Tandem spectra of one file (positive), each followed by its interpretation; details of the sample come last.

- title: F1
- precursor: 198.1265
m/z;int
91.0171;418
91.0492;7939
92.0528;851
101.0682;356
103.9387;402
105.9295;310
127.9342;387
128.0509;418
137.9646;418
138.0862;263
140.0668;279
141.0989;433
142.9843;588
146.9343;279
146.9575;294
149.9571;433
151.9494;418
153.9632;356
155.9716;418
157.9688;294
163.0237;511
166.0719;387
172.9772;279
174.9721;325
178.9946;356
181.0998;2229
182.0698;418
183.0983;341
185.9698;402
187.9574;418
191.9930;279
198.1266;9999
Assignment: Tentative composition C14H16N+. Eluted at 451 s.

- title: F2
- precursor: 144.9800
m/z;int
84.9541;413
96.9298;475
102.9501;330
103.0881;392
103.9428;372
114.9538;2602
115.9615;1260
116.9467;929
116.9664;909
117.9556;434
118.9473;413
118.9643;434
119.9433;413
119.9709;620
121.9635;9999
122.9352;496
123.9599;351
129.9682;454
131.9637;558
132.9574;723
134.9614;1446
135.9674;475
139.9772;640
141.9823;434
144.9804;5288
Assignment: Likely inorganic or metal-containing ion. Estimated probability 0.80. Eluted at 451 s.

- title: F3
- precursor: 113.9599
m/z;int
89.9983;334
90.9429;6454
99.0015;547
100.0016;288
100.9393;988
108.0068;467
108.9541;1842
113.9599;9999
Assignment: Likely inorganic or metal-containing ion. This scan alone may not settle the call. Estimated probability 0.77. Eluted at 452 s.

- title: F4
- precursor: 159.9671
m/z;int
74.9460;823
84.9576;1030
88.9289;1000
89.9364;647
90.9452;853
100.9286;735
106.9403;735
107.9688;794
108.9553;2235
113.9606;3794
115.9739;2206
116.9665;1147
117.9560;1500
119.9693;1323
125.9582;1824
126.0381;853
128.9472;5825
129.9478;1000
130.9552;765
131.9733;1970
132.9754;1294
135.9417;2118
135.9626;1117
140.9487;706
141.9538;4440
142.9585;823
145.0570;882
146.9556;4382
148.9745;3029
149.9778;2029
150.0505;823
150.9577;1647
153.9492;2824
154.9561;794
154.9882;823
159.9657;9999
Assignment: Likely inorganic or metal-containing ion. This scan alone may not settle the call. Estimated probability 0.72. Eluted at 454 s.

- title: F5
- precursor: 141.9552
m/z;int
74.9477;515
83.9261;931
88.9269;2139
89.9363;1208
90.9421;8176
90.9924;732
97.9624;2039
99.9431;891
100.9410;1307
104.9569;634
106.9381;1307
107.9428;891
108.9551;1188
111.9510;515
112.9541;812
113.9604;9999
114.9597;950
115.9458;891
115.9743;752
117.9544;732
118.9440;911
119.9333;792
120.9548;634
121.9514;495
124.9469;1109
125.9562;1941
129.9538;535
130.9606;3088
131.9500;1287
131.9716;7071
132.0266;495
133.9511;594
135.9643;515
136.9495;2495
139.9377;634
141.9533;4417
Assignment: Likely inorganic or metal-containing ion. Estimated probability 0.80. Eluted at 456 s.

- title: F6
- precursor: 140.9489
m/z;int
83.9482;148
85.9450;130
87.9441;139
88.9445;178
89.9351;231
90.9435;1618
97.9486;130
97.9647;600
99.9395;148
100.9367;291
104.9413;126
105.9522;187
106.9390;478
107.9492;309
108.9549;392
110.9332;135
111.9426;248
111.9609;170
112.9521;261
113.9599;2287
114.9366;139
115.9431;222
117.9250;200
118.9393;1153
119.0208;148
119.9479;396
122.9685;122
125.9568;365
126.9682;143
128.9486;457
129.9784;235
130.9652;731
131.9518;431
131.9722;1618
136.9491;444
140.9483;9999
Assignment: Likely inorganic or metal-containing ion. Estimated probability 0.80. Eluted at 457 s.

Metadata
Source: Homo sapiens
Instrument: maXis
Material: urine
Clinical group: healthy
Project: DrugMetabolism
Accession: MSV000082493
